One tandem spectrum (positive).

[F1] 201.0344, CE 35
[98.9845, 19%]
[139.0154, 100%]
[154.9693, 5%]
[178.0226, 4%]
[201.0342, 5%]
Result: Ranked ion formulas (unconfirmed): C5H14O4PS+ (score 0.16, explains 43%). It comes off at 12.9 min.

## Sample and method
Acquired on: Q Exactive
Preparation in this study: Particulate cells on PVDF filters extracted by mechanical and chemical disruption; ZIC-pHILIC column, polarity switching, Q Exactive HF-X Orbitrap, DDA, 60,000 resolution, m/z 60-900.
Setting: Puget Sound seawater, 8 m depth, summer
Treatment: 13C7,15N-labelled homarine
Dose: 90 nM
Time: 96 hours
Method: HILIC positive mode DDA
Latitude and longitude as deposited: 48.15 N, 123.01 W
Material: marine particulate matter on filter
Title: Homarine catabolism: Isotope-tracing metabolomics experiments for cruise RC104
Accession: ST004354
